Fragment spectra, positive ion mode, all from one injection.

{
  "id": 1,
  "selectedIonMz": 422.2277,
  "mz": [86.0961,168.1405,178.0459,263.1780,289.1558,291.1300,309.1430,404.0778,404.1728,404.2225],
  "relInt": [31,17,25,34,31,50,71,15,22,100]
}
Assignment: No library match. No formula scored well. By mass alone: 86.0961 C5H12N+. Commonly read as 86.0961 (leucine or isoleucine immonium), though other structures fit. Observed at 867 s.

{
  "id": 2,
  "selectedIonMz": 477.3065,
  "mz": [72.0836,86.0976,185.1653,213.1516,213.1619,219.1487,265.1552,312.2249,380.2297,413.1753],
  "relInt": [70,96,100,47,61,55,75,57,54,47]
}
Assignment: Tentative composition C25H41N4O5+. Observed at 867 s.

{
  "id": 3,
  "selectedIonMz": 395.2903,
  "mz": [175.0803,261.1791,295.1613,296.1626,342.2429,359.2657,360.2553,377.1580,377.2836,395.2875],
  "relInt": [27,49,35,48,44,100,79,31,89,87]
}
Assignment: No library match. No formula scored well. Mass differences fit H2O + NH3 to 360.2553. Observed at 869 s.

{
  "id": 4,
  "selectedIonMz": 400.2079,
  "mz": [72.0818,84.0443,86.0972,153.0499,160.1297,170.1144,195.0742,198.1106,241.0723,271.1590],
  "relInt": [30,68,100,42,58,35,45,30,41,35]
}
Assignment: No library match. No formula scored well. By mass alone: 86.0972 C5H12N+, 84.0443 C4H6NO+, 72.0818 C4H10N+. Commonly read as 86.0972 (leucine or isoleucine immonium), 84.0443 (glutamate or glutamine fragment), though other structures fit. Observed at 867 s.

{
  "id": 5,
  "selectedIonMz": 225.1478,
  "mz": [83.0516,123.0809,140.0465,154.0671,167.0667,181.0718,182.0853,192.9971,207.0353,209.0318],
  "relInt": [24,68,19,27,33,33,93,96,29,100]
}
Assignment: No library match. No formula scored well. Observed at 866 s.

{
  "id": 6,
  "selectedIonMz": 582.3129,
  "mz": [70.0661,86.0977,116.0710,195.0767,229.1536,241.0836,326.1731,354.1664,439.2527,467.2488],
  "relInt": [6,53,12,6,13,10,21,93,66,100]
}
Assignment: C27H44N5O9+; most likely C27H43N5O9 as [M+H]+. No structure assigned. Class: Polypeptides. Observed at 866 s.

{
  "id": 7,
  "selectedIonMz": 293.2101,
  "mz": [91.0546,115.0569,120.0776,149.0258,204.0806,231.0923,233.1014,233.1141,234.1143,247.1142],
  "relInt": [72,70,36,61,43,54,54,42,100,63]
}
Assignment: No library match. No formula scored well. By mass alone: 91.0546 C7H7+. Commonly read as 91.0546 (benzyl or tropylium), though other structures fit. Observed at 873 s.

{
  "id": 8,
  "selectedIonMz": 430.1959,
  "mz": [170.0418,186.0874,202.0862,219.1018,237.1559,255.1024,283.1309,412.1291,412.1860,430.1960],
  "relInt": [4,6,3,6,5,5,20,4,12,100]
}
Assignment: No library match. Formula candidates: C22H28N3O6+, score 0.77. Top candidate: [M+H]+ of C22H27N3O6. Under C22H28N3O6+: fragments: 412.1860 C22H26N3O5+, 283.1309 C13H19N2O5+, 255.1024 C16H15O3+, 219.1018 C13H15O3+, 202.0862 C12H12NO2+, 186.0874 C7H12N3O3+. Mass differences fit H2O to 412.1860. Observed at 875 s.

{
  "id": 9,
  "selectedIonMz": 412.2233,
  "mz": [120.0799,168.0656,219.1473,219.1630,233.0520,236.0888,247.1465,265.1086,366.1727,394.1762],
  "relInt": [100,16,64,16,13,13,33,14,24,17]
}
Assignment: Fragments: 366.1727 C22H24NO4+, 168.0656 C8H10NO3+, 120.0799 C8H10N+. Tentative composition C23H30N3O4+. Observed at 869 s.
Chance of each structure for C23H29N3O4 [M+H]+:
  Phe-Val-Phe, CC(C)C(NC(=O)C(N)Cc1ccccc1)C(=O)NC(Cc1ccccc1)C(=O)O, p=0.32
  Val-Phe-Phe, CC(C)C(N)C(=O)NC(Cc1ccccc1)C(=O)NC(Cc1ccccc1)C(=O)O, p=0.05
  something else, p=0.63

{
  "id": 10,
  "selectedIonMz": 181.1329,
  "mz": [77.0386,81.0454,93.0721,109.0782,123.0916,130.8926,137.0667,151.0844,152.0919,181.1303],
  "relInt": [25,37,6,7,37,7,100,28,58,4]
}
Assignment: Tentative composition C10H17N2O+. The call may need more than this one scan. Much of the strong signal is not assigned to this ion. Observed at 875 s.

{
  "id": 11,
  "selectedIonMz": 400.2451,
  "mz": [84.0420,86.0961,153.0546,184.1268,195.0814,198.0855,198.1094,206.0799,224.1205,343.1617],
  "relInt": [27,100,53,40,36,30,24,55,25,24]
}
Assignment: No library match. No formula scored well. By mass alone: 86.0961 C5H12N+. Commonly read as 86.0961 (leucine or isoleucine immonium), though other structures fit. Observed at 868 s.

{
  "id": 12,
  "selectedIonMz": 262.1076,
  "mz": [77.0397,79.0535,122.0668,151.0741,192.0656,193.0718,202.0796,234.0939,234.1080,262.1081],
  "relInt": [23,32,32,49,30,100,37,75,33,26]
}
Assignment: Assigned ions: 192.0656 C10H10NO3+, 79.0535 C6H7+, 77.0397 C6H5+. Tentative composition C14H16NO4+. Observed at 869 s.

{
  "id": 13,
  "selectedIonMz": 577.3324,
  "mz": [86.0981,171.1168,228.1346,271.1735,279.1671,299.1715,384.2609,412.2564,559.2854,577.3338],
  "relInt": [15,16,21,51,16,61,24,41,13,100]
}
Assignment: Main product ions: 299.1715 C13H23N4O4+, 271.1735 C7H23N6O5+. Tentative composition C28H45N6O7+. Observed at 870 s.
Chance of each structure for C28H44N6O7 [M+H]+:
  CCC(C)C(NC(=O)C(N)CCC(N)=O)C(=O)NCC(=O)NC(CC(C)C)C(=O)NC(Cc1ccccc1)C(=O)O, p=0.07
  CCC(C)C(NC(=O)C(C)NC(=O)C(CC(C)C)NC(=O)C(N)CC(N)=O)C(=O)NC(Cc1ccccc1)C(=O)O (in silico), p=0.05
  CCC(C)C(N)C(=O)NC(C)C(=O)NC(CC(N)=O)C(=O)NC(CC(C)C)C(=O)NC(Cc1ccccc1)C(=O)O (in silico), p=0.04
  something else, p=0.84

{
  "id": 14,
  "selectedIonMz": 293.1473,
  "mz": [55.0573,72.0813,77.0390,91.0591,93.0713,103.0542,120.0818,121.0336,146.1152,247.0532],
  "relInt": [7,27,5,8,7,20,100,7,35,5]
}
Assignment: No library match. No formula scored well. By mass alone: 120.0818 C8H10N+, 77.0390 C6H5+, 72.0813 C4H10N+. Commonly read as 120.0818 (phenylalanine immonium), though other structures fit. Observed at 867 s.

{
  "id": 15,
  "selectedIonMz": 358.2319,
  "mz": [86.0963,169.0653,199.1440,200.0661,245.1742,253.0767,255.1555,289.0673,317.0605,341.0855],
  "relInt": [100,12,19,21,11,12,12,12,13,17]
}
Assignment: Tentative composition C17H32N3O5+. A better scan would help confirm this. Observed at 871 s.

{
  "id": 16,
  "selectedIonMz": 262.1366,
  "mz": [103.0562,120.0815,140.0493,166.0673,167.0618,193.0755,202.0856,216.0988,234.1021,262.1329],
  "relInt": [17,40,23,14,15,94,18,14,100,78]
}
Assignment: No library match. No formula scored well. By mass alone: 120.0815 C8H10N+. Commonly read as 120.0815 (phenylalanine immonium), though other structures fit. Observed at 872 s.

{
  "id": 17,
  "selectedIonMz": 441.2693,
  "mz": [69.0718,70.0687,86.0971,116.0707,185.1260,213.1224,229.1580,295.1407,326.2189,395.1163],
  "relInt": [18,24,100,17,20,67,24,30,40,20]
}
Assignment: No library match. No formula scored well. By mass alone: 116.0707 C5H10NO2+, 86.0971 C5H12N+. Commonly read as 86.0971 (leucine or isoleucine immonium), though other structures fit. Observed at 871 s.

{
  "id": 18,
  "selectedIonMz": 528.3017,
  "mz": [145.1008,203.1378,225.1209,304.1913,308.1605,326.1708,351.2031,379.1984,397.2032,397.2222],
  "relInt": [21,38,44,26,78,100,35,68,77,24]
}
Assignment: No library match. No formula scored well. By mass alone: 145.1008 C11H13+. Observed at 866 s.

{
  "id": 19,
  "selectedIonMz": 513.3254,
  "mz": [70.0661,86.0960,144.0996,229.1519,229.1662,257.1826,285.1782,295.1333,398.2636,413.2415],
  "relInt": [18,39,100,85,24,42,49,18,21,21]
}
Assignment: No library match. No formula scored well. By mass alone: 86.0960 C5H12N+, 70.0661 C4H8N+. Commonly read as 86.0960 (leucine or isoleucine immonium), 70.0661 (proline immonium), though other structures fit. Observed at 872 s.

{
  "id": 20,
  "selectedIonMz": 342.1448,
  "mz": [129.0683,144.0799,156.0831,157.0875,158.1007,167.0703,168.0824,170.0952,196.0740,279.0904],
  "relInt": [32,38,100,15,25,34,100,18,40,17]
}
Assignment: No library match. No formula scored well. Observed at 872 s.

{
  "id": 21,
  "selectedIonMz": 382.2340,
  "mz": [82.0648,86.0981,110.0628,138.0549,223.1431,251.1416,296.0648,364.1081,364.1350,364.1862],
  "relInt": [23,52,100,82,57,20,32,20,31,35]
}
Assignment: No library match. No formula scored well. By mass alone: 82.0648 C5H8N+. Observed at 868 s.

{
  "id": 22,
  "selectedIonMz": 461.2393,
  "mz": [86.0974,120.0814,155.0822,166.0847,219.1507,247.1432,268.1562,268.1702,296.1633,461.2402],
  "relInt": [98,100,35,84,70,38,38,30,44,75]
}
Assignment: Tentative composition C23H33N4O6+. Observed at 866 s.

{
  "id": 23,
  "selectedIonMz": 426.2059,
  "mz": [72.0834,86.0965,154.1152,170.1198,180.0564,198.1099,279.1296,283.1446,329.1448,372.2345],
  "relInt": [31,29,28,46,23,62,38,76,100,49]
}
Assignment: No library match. No formula scored well. By mass alone: 86.0965 C5H12N+. Commonly read as 86.0965 (leucine or isoleucine immonium), though other structures fit. Observed at 868 s.

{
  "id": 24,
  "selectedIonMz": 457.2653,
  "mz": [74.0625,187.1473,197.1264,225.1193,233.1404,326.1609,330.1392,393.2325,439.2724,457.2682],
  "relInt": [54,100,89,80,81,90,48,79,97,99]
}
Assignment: Assigned ions: 326.1609 C16H24NO6+, 225.1193 C6H17N4O5+, 187.1473 C14H19+. Tentative composition C21H37N4O7+. Observed at 875 s.

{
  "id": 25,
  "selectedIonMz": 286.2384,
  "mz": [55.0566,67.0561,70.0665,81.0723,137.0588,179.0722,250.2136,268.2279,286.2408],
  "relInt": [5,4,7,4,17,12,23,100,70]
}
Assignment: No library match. Formula candidates: C16H32NO3+, score 0.95. Top candidate: [M+H]+ of C16H31NO3. Under C16H32NO3+: assigned ions: 268.2279 C16H30NO2+, 137.0588 C8H9O2+. Mass differences fit H2O to 268.2279. Observed at 868 s.

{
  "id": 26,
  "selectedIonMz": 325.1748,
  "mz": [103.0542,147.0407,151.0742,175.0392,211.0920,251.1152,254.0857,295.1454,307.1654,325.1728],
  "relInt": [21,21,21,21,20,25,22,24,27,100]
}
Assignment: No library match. No formula scored well. Mass differences fit H2O to 307.1654. By mass alone: 103.0542 C8H7+. Observed at 872 s.

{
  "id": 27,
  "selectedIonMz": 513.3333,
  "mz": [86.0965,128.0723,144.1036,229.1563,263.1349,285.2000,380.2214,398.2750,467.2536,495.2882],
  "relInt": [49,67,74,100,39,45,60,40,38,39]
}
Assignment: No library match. No formula scored well. By mass alone: 86.0965 C5H12N+. Commonly read as 86.0965 (leucine or isoleucine immonium), though other structures fit. Observed at 868 s.

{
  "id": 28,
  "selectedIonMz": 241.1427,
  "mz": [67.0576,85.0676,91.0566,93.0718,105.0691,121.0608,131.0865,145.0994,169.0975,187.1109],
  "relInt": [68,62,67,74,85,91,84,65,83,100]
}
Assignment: Fragment formulas: 187.1109 C13H15O+, 131.0865 C10H11+, 105.0691 C8H9+. Composition C13H21O4+; not identified further. Much of the strong signal is not assigned to this ion. Observed at 873 s.

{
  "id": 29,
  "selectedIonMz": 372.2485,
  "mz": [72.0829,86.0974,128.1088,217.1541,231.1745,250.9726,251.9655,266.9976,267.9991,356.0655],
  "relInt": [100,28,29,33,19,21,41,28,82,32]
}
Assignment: Fragment formulas: 231.1745 C16H23O+, 217.1541 C10H21N2O3+, 86.0974 C5H12N+. C18H34N3O5+; most likely C18H33N3O5 as [M+H]+. No structure assigned. Much of the strong signal is not assigned to this ion. Observed at 871 s.

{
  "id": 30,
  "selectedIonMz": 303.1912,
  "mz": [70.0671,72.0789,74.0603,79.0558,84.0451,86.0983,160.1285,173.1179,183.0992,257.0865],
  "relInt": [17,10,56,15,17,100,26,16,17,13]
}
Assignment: Fragments: 173.1179 C9H17O3+, 84.0451 C4H6NO+, 74.0603 C3H8NO+. Tentative composition C14H27N2O5+. Much of the strong signal is not assigned to this ion. Observed at 872 s.

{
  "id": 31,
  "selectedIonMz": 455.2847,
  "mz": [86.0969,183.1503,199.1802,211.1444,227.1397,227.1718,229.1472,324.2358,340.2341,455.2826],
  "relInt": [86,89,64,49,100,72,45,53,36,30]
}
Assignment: Main product ions: 227.1397 C11H19N2O3+, 183.1503 C10H19N2O+. Tentative composition C22H39N4O6+. Observed at 865 s.
Chance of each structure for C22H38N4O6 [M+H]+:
  CC(C)CC(NC(=O)C1CCCN1)C(=O)NC(CC(C)C)C(=O)N1CC(O)CC1C(=O)O (in silico), p=0.11
  something else, p=0.89

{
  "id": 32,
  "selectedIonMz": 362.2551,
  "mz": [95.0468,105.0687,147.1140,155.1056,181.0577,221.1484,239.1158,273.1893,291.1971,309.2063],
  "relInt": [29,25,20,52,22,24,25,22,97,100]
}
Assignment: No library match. No formula scored well. Observed at 869 s.

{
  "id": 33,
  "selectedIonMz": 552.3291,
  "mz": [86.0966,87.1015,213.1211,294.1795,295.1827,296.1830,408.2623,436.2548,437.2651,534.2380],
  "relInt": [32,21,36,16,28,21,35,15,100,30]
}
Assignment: C27H44N5O7+; most likely C27H43N5O7 as [M+H]+. No structure assigned. What was isolated is the M+2 isotope of that ion. Observed at 870 s.

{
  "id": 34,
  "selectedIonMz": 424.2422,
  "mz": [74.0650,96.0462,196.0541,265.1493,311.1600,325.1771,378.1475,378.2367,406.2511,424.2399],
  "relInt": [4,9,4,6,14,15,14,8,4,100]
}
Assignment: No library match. No formula scored well. Mass differences fit CH2O2 to 378.2367. Observed at 864 s.

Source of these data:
Source given for the study: vinegar
Mass spectrometer: Agilent 5977B,  TripleTOF5600
Run details: material: commercial vinegar
Data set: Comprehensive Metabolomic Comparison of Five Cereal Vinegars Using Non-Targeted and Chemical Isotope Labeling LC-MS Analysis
Keywords: GC-MS, LC-MS
